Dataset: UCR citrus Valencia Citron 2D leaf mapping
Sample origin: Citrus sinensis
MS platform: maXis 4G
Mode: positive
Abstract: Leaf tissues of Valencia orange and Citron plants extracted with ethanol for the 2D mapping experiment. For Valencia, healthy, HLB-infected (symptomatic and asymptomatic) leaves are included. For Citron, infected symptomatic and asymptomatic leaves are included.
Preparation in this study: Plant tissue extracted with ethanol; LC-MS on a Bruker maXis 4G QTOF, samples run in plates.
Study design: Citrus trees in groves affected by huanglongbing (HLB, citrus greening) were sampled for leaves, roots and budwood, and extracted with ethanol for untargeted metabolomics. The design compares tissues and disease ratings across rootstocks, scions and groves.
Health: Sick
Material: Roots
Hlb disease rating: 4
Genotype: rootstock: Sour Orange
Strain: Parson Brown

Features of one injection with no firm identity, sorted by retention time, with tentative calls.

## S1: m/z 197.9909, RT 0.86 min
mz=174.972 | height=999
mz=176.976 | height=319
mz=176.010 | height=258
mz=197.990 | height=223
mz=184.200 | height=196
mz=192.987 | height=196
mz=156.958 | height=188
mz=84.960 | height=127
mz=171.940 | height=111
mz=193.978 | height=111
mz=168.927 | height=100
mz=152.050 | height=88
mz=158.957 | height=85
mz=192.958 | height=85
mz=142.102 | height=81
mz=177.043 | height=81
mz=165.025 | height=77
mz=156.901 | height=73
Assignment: Reads as inorganic or metal-containing ion. This scan alone may not settle the call.

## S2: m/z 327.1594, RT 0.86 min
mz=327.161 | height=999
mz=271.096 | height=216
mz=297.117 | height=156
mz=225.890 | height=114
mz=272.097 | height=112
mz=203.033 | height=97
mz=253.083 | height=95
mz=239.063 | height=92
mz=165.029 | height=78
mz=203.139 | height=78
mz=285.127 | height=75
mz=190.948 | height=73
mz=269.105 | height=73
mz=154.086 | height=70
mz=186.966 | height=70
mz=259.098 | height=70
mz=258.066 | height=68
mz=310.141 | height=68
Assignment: Ion formula probably C20H23O4+.

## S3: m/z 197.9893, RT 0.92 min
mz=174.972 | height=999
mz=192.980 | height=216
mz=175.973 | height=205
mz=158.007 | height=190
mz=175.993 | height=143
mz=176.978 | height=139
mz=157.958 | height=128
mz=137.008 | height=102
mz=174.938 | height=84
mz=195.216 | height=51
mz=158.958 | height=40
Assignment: Reads as inorganic or metal-containing ion. This scan alone may not settle the call.

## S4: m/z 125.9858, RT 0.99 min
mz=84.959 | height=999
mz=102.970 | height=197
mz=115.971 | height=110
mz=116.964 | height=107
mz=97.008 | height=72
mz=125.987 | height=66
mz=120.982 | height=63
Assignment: Reads as calcium adduct ion (CaC3H4NO2+). This scan alone may not settle the call.

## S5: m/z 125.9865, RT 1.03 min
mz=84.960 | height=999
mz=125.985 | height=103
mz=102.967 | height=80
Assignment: Reads as iron adduct ion (FeC3H6N2+). This scan alone may not settle the call.

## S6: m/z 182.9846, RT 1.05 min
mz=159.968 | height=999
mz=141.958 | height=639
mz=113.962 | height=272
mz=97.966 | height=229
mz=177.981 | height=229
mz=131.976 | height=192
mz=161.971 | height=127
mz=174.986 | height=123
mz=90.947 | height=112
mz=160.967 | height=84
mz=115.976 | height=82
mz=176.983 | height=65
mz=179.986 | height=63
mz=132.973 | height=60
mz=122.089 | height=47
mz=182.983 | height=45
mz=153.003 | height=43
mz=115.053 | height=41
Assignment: Reads as inorganic or metal-containing ion.

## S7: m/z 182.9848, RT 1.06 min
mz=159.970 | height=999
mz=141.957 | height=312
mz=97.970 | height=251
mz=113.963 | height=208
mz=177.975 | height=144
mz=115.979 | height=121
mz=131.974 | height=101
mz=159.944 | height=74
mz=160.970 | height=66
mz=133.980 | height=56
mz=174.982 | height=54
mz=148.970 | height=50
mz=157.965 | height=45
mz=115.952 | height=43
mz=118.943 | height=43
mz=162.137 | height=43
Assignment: Reads as inorganic or metal-containing ion.

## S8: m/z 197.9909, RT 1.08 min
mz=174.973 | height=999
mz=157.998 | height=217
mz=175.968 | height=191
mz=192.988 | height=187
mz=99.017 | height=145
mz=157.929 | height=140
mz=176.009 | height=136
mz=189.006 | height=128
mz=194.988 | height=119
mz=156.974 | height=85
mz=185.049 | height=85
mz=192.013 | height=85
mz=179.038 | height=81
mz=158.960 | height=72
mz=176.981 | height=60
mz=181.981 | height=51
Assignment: Reads as inorganic or metal-containing ion. This scan alone may not settle the call.

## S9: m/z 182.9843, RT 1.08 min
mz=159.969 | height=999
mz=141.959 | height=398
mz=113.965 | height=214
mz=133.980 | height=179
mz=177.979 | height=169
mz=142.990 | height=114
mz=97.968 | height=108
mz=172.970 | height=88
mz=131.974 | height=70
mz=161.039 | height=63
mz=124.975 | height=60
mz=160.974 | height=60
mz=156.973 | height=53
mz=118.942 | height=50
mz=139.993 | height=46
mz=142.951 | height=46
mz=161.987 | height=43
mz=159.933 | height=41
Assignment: Reads as inorganic or metal-containing ion.

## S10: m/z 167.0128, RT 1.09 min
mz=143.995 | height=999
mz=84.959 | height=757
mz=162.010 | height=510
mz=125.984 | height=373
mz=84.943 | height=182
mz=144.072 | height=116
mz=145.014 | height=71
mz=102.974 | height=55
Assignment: Reads as inorganic or metal-containing ion.

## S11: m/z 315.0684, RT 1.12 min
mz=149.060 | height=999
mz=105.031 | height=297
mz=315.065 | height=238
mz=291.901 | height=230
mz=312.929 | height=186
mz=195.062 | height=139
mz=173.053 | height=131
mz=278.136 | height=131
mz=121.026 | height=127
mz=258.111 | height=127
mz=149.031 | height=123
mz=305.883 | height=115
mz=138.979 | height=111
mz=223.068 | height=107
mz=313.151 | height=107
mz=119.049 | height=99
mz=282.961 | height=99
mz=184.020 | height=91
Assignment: Ion formula probably C13H15O9+. This scan alone may not settle the call. Some main peaks are unassigned, so the spectrum may be mixed.

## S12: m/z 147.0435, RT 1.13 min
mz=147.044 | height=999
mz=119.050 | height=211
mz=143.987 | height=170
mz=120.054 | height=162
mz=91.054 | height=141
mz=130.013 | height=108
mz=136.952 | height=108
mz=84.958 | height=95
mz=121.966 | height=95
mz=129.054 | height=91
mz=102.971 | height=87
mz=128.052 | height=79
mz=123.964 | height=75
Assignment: Ion formula probably C9H7O2+.

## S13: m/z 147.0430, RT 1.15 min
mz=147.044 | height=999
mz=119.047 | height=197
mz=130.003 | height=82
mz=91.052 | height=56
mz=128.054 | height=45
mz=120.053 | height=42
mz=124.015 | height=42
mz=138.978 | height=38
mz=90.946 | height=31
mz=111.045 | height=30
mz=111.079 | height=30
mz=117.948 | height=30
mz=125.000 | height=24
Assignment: The ion is C9H7O2+. This scan alone may not settle the call.

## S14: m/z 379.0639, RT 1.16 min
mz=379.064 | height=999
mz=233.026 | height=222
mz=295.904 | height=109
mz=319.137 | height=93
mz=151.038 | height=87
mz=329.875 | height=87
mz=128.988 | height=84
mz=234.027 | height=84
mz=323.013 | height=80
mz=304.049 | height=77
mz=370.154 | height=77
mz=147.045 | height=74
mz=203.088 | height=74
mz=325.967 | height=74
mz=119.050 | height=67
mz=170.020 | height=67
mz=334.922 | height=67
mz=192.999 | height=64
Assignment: Ion formula probably C15H16NaO10+. This scan alone may not settle the call.

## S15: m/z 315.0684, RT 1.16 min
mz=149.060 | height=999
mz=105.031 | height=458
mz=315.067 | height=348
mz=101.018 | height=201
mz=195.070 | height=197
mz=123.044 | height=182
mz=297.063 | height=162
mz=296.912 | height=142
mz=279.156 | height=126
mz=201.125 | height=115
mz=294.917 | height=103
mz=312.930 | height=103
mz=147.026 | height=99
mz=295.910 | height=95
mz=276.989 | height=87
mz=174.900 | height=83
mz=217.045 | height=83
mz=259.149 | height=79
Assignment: The ion is C13H15O9+. This scan alone may not settle the call.
